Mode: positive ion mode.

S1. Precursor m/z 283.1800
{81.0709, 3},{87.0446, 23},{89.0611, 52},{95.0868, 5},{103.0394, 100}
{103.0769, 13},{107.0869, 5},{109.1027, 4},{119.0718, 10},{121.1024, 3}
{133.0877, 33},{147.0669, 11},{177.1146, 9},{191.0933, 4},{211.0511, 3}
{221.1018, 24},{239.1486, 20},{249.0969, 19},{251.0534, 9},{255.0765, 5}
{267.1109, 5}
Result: No confident match or formula. RT = 0.6 min

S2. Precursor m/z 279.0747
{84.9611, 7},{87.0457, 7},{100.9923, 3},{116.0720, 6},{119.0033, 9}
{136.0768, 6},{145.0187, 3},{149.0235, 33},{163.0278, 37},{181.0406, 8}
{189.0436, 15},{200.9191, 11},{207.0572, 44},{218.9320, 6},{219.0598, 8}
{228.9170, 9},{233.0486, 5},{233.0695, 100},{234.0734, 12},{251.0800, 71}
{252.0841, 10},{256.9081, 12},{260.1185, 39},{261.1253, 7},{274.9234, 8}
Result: Reads as calcium adduct ion (CaC9H19O7+). (p = 0.51). RT = 0.6 min

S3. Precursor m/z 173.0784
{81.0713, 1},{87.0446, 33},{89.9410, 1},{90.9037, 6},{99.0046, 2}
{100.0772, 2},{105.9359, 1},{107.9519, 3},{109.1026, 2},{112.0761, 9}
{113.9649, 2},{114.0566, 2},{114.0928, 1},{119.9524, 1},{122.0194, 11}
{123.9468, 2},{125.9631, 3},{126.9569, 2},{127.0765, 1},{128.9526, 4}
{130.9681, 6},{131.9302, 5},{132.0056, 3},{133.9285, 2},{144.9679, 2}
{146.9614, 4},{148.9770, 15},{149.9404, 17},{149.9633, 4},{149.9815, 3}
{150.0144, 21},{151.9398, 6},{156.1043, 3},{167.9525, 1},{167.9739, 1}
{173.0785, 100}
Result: Best ion formula, uncertain: C6H14NaO4+. This spectrum alone may not be enough to confirm it. RT = 0.6 min

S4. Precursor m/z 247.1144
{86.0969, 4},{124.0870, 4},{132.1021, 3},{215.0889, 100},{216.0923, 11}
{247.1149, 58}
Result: Best ion formula, uncertain: C9H20NaO6+. This scan alone may not settle the call. (p = 0.67). RT = 0.6 min.
Fragment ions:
215.0889 C8H16NaO5+ (CH4O lost)
247.1149 C9H20NaO6+ (precursor)

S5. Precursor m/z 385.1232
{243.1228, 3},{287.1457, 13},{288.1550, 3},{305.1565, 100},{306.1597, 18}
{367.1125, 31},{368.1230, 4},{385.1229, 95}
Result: Likely hexaethylene glycol monophosphate, O=P(O)(O)OCCOCCOCCOCCOCCOCCO (C12H27O10P, [M+Na]+). (p = 0.72). RT = 0.7 min.
Candidates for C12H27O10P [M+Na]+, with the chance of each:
hexaethylene glycol monophosphate, O=P(O)(O)OCCOCCOCCOCCOCCOCCO (0.72)
not listed (0.28)
Fragment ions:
305.1565 C12H26NaO7+ (HPO3 lost)
367.1125 C12H25NaO9P+ (H2O lost)
385.1229 C12H27NaO10P+ (precursor)

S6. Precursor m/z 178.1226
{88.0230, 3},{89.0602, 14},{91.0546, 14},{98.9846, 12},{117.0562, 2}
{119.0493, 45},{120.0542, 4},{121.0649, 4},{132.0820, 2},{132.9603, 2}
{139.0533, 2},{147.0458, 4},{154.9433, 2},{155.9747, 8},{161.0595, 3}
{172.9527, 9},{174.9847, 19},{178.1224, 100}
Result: Composition C11H16NO+; not identified further. RT = 0.7 min

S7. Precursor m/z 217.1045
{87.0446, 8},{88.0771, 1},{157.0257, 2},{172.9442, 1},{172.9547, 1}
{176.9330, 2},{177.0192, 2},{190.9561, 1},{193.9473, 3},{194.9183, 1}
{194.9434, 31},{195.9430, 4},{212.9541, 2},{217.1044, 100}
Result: Reads as inorganic or metal-containing ion. (p = 0.80). RT = 0.7 min

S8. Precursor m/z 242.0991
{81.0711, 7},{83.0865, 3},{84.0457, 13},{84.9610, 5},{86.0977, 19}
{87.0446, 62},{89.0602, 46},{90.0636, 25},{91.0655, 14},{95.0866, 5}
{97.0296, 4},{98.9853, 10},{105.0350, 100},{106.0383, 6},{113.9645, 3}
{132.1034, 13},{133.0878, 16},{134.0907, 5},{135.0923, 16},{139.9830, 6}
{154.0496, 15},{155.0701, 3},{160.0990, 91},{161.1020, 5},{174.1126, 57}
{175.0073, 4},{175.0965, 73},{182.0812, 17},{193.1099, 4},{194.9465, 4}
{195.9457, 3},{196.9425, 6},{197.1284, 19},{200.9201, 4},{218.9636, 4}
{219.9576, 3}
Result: Fragments with one fitting formula: 89.0602 C4H9O2+, 87.0446 C4H7O2+. Possible markers: 89.0602 (polyethylene glycol unit). RT = 0.7 min

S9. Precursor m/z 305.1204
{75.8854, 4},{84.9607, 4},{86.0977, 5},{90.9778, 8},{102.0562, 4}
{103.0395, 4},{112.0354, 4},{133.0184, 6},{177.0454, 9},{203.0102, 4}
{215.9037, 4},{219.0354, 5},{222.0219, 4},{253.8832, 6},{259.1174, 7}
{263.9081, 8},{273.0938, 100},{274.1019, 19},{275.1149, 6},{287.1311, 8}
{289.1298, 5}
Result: Precursor loses CH4O to 273.0938. Tentative formulas, best first: C17H21O3S+, score 0.27. RT = 0.7 min

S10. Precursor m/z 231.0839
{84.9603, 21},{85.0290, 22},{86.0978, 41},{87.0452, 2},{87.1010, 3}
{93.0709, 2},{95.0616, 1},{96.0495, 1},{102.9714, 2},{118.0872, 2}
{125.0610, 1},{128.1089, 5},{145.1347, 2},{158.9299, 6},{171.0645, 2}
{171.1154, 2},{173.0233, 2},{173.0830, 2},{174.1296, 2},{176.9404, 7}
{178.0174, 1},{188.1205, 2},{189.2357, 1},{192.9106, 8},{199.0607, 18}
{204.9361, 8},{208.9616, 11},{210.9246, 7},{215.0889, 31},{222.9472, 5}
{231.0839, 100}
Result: Unassigned. RT = 0.7 min

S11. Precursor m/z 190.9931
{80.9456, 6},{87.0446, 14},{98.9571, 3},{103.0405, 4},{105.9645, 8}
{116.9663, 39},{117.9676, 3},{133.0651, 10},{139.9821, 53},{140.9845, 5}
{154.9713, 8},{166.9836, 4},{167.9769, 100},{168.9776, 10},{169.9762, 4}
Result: Reads as inorganic or metal-containing ion. (p = 0.80). RT = 0.7 min

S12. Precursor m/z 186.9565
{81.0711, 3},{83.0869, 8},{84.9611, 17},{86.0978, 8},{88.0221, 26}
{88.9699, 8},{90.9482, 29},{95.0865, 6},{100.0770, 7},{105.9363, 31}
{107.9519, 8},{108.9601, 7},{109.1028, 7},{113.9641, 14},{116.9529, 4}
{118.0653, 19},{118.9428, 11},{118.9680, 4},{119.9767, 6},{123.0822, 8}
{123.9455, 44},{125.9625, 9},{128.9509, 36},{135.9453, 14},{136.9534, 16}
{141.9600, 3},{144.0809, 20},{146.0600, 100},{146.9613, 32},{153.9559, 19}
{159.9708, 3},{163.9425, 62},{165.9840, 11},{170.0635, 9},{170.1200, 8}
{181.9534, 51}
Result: Reads as inorganic or metal-containing ion. (p = 0.80). RT = 0.8 min

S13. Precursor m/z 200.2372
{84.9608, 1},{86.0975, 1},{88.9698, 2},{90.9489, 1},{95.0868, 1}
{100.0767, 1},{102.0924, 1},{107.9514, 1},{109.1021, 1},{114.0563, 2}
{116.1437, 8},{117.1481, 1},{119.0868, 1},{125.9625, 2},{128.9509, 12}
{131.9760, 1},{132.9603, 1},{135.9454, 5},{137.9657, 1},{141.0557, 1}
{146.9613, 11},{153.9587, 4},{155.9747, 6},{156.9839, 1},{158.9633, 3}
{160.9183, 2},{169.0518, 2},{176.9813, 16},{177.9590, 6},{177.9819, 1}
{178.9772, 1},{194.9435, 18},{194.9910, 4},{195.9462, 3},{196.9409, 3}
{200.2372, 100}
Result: Reads as inorganic or metal-containing ion. (p = 0.80). RT = 0.9 min

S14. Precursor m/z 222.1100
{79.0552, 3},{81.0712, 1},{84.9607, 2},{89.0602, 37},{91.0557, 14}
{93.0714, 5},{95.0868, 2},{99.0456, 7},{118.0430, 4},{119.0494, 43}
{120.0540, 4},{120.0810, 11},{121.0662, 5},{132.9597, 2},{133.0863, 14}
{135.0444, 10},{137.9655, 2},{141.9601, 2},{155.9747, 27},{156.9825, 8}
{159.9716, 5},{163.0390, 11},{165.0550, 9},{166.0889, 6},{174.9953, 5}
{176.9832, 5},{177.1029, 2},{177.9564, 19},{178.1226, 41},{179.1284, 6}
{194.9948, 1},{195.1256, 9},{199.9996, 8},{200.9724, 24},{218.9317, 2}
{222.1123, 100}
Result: Fragments with one fitting formula: 89.0602 C4H9O2+. Possible markers: 89.0602 (polyethylene glycol unit). RT = 0.9 min

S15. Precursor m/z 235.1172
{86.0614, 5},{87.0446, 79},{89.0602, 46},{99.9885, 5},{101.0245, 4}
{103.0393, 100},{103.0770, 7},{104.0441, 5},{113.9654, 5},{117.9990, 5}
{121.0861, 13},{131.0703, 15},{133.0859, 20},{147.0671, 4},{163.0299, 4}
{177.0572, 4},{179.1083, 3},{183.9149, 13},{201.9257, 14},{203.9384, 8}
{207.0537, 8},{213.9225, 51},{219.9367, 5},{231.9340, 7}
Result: Likely formula C10H18O6 ([M+H]+, ion C10H19O6+). (p = 0.77). RT = 0.9 min.
Fragment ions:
87.0446 C4H7O2+
89.0602 C4H9O2+
101.0245 C4H5O3+
103.0393 C4H7O3+
121.0861 C5H13O3+
131.0703 C6H11O3+

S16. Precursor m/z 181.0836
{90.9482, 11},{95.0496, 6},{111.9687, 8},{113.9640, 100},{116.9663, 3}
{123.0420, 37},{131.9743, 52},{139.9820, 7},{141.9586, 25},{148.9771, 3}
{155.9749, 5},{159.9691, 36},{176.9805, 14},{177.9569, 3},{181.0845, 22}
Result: Best ion formula, uncertain: C8H14NaO3+. This ion alone may not settle the call. Much of the strong signal is not assigned to this ion. RT = 0.9 min

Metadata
Source: Homo sapiens
Acquired on: Q Exactive
Preparation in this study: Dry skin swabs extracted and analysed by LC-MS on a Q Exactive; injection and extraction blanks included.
Sample: clinical group: pre rupture; material: skin swab, left hip (dry swab); time: 4 days since placement
Title: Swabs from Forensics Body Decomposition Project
Tags: Corpse, Swab, Decomposition
Repository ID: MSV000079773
